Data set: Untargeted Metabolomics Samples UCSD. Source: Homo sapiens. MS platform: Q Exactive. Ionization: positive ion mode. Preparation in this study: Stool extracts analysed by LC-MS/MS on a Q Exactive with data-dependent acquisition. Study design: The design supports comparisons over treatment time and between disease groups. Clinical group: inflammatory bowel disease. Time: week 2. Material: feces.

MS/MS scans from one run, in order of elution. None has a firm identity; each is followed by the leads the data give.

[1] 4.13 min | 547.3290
55.0548:44 = C4H7+,83.0857:59 = C6H11+,126.0917:37,133.0652:106 = C9H9O+,255.1494:999 = C16H19N2O+,256.1528:156,271.1444:59 = C16H19N2O2+,362.2229:35,422.2442:850 = C25H32N3O3+,423.2475:239,547.3284:165 = C32H43N4O4+ precursor
Result: C32H43N4O4+; most likely C32H42N4O4 as [M+H]+. No structure assigned. Class: Tetrapyrroles and derivatives.

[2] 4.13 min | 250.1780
59.0496:27 = C3H7O+,67.0547:34 = C5H7+,79.0545:27 = C6H7+,81.0701:115 = C6H9+,87.0443:22 = C4H7O2+,93.0699:35 = C7H9+,93.9871:25,95.0856:99 = C7H11+,105.0700:32 = C8H9+,107.0856:35 = C8H11+,109.1013:58 = C8H13+,119.0859:35 = C9H11+,121.1014:33 = C9H13+,123.0808:28 = C8H11O+,133.1018:45 = C10H13+,135.1171:29 = C10H15+,191.1068:27,233.1540:34,250.1779:999 = C13H25NNaO2+ precursor
Result: Tentatively 13-aminotridec-8-enoic acid, NCCCCC=CCCCCCCC(=O)O or a related isomer (C13H25NO2, [M+Na]+). Class: Fatty Acyls. This ion alone may not settle the call.

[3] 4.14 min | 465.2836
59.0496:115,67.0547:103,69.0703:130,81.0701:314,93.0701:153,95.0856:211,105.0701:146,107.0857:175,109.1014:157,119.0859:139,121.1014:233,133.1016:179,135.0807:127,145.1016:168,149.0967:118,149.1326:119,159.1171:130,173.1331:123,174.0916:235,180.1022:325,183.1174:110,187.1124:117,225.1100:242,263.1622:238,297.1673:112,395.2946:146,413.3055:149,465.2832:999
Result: Low-mass fragments fit 173.1331 C13H17+, 159.1171 C12H15+, 149.1326 C11H17+, 149.0967 C10H13O+, 145.1016 C11H13+, 135.0807 C9H11O+, 133.1016 C10H13+, 121.1014 C9H13+, 119.0859 C9H11+, 109.1014 C8H13+, 107.0857 C8H11+, 105.0701 C8H9+, 95.0856 C7H11+, 93.0701 C7H9+, 81.0701 C6H9+, 69.0703 C5H9+, 67.0547 C5H7+, 59.0496 C3H7O+.

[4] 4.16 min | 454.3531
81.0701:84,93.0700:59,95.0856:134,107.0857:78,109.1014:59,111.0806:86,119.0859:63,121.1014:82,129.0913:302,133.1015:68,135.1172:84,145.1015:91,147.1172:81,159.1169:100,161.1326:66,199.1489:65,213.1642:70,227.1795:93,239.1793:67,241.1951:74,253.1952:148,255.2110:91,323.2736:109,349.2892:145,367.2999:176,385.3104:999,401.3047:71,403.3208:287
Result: Best ion formula, uncertain: C26H48NO5+.

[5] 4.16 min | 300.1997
69.0702:362 = C5H9+,73.0400:247,79.0545:289 = C6H7+,81.0701:623 = C6H9+,83.0859:205 = C6H11+,89.0597:999,91.8915:224,93.0699:630 = C7H9+,95.0856:615 = C7H11+,107.0857:432 = C8H11+,109.1014:463 = C8H13+,112.0761:235 = C6H10NO+,119.0859:269 = C9H11+,121.1015:586 = C9H13+,123.0808:291 = C8H11O+,123.1170:353 = C9H15+,133.0863:491,135.1173:293 = C10H15+,161.1328:260 = C12H17+,163.1483:766 = C12H19+,187.1486:231 = C14H19+,189.1640:284 = C14H21+,201.1642:216 = C15H21+ (loss of CH9NO2S),219.1739:353 = C15H23O+ (loss of CH7NOS),237.1854:209 = C15H25O2+ (loss of CH5NS),265.1796:206,269.2587:358,283.1736:648 = C16H27O2S+ (loss of NH3)
Result: Best ion formula, uncertain: C16H30NO2S+.

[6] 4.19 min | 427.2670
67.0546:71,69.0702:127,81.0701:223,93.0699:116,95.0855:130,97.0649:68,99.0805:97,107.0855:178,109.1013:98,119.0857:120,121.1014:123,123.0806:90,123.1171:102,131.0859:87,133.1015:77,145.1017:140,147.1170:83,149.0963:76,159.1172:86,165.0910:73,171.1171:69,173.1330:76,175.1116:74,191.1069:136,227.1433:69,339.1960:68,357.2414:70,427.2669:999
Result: Low-mass fragments fit 173.1330 C13H17+, 171.1171 C13H15+, 159.1172 C12H15+, 149.0963 C10H13O+, 147.1170 C11H15+, 145.1017 C11H13+, 133.1015 C10H13+, 131.0859 C10H11+, 123.1171 C9H15+, 123.0806 C8H11O+, 121.1014 C9H13+, 119.0857 C9H11+, 109.1013 C8H13+, 107.0855 C8H11+, 99.0805 C6H11O+, 97.0649 C6H9O+, 95.0855 C7H11+, 93.0699 C7H9+, 81.0701 C6H9+, 69.0702 C5H9+, 67.0546 C5H7+.

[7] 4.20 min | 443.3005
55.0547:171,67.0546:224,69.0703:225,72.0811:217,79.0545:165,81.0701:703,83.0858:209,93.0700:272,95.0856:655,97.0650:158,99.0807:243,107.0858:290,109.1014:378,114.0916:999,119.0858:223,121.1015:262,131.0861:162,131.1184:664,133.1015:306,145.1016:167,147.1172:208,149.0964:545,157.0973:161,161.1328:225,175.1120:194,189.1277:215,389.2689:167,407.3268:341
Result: Precursor loses 3 H2O to 389.2689. Low-mass fragments fit 161.1328 C12H17+, 157.0973 C7H13N2O2+, 149.0964 C10H13O+, 147.1172 C11H15+, 145.1016 C11H13+, 133.1015 C10H13+, 131.1184 C6H15N2O+, 131.0861 C10H11+, 121.1015 C9H13+, 119.0858 C9H11+, 114.0916 C6H12NO+, 109.1014 C8H13+, 107.0858 C8H11+, 99.0807 C6H11O+, 97.0650 C6H9O+, 95.0856 C7H11+, 93.0700 C7H9+, 83.0858 C6H11+, 81.0701 C6H9+, 79.0545 C6H7+, 72.0811 C4H10N+, 69.0703 C5H9+, 67.0546 C5H7+, 55.0547 C4H7+.

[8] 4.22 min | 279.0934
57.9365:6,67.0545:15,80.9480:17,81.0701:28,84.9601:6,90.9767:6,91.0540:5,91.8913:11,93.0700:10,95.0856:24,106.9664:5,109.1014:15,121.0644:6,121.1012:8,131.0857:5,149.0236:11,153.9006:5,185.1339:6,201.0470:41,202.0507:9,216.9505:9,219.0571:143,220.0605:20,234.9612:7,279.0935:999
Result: Best ion formula, uncertain: C18H16OP+.

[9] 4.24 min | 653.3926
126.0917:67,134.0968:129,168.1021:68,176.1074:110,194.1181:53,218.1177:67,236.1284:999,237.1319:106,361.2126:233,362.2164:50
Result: Low-mass fragments fit 134.0968 C9H12N+, 126.0917 C7H12NO+.

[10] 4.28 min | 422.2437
67.0548:63 = C5H7+,69.0704:63 = C5H9+,81.0701:180 = C6H9+,95.0856:183 = C7H11+,99.0807:61 = C6H11O+,105.0702:66 = C8H9+,107.0857:137 = C8H11+,109.1015:117 = C8H13+,114.0916:160 = C6H12NO+,115.0870:73 = C5H11N2O+,119.0861:86 = C9H11+,130.0655:999 = C9H8N+,131.0691:112,131.0862:62 = C10H11+,131.1183:137 = C6H15N2O+,133.1018:77 = C10H13+,145.1018:77 = C11H13+,149.0966:97 = C10H13O+,150.0916:60 = C9H12NO+,157.0977:98 = C7H13N2O2+,168.1023:425 = C9H14NO2+,180.1023:225 = C10H14NO2+,189.1281:65 = C13H17O+,240.2324:461,257.1909:106 = C18H25O+,293.1860:312 = C16H25N2O3+,367.3003:60,405.3113:112
Result: C25H32N3O3+; most likely C25H31N3O3 as [M+H]+. No structure assigned. This scan alone may not settle the call.

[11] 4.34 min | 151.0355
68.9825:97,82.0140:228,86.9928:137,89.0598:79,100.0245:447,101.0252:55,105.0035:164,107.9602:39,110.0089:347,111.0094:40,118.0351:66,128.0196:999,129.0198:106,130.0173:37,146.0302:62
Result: Reads as magnesium adduct ion (MgC5H7N2O2+).

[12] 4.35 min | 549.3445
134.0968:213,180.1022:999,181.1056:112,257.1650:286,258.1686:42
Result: Low-mass fragments fit 134.0968 C9H12N+. Tentative formulas, best first: C32H45N4O4+, score 0.23.

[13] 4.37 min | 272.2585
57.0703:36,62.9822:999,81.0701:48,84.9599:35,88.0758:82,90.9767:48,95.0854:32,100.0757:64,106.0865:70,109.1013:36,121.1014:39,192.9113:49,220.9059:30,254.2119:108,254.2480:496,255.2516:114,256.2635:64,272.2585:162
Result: Ion formula C16H34NO2+; adduct and structure open. Much of the strong signal is not assigned to this ion.

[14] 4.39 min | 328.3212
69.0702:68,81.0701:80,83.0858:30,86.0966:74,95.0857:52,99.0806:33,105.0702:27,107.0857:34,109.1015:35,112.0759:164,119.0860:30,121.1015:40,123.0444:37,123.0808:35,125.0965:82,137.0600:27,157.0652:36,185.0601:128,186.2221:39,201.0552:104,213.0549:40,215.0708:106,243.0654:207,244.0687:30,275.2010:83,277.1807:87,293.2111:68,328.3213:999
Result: Best ion formula, uncertain: C20H42NO2+. This scan alone may not settle the call.

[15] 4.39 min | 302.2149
67.0546:293 = C5H7+,69.0703:269 = C5H9+,73.0287:245 = C3H5O2+,81.0701:603 = C6H9+,83.0857:166 = C6H11+,90.9768:340,93.0700:325 = C7H9+,95.0857:577 = C7H11+,97.1013:223 = C7H13+,107.0858:294 = C8H11+,109.1015:557 = C8H13+,119.0859:236 = C9H11+,121.1015:423 = C9H13+,123.1172:199 = C9H15+,133.1016:220 = C10H13+,137.0963:202 = C9H13O+,147.1171:249 = C11H15+,149.0965:149 = C10H13O+,161.1325:167 = C12H17+,165.1643:999 = C12H21+,180.1026:696,189.1644:935 = C14H21+,207.1749:396 = C14H23O+ (loss of C2H9NOS),230.2478:174 = C14H32NO+ (loss of C2OS),249.1859:146,256.2637:389,267.1955:164,285.1881:270 = C16H29O2S+ (loss of NH3)
Result: Best ion formula, uncertain: C16H32NO2S+.

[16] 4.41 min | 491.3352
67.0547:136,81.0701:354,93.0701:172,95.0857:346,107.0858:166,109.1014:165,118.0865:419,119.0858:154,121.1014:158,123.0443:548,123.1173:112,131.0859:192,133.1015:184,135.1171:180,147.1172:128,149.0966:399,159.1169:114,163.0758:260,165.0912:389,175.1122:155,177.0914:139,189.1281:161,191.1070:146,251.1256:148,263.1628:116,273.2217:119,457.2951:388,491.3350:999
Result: Low-mass fragments fit 159.1169 C12H15+, 149.0966 C10H13O+, 147.1172 C11H15+, 135.1171 C10H15+, 133.1015 C10H13+, 131.0859 C10H11+, 123.1173 C9H15+, 123.0443 C7H7O2+, 121.1014 C9H13+, 119.0858 C9H11+, 118.0865 C5H12NO2+, 109.1014 C8H13+, 107.0858 C8H11+, 95.0857 C7H11+, 93.0701 C7H9+, 81.0701 C6H9+, 67.0547 C5H7+.

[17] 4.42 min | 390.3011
57.0704:109 = C4H9+,71.0859:179 = C5H11+,81.0703:30,91.8907:37,95.0858:44 = C7H11+,149.0236:999 = C8H5O3+,149.0968:32,150.0273:39,167.0341:106,390.3004:220 = C24H40NO3+ precursor
Result: Best ion formula, uncertain: C24H40NO3+. Class: Benzene and substituted derivatives.

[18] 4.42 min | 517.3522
67.0546:180 = C5H7+,69.0702:143 = C5H9+,81.0701:224 = C6H9+,87.0441:144 = C4H7O2+,93.0700:249 = C7H9+,95.0855:124 = C7H11+,103.0391:359 = C4H7O3+,107.0859:180 = C8H11+,109.0651:151 = C7H9O+,109.1014:130 = C8H13+,119.0857:124 = C9H11+,121.0651:108 = C8H9O+,121.1015:288 = C9H13+,131.0862:118 = C10H11+,135.1172:119 = C10H15+,144.1024:162,147.1175:117 = C11H15+,149.1326:100 = C11H17+,159.1169:98 = C12H15+,163.1120:153 = C11H15O+,173.0964:110 = C12H13O+,175.1486:101 = C13H19+,187.1487:97 = C14H19+,261.1462:195,263.1626:117,339.2508:226,499.3388:153,517.3516:999 = C31H49O6+ precursor
Result: Best ion formula, uncertain: C31H49O6+.
Structure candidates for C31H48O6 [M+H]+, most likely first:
Fusidic acid, CC(=O)OC1CC2(C)C(CC(O)C3C4(C)CCC(O)C(C)C4CCC32C)C1=C(CCC=C(C)C)C(=O)O: 10%
not listed: 90%

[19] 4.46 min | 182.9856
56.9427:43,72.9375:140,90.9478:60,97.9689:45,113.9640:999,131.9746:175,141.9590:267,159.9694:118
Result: Reads as inorganic or metal-containing ion.
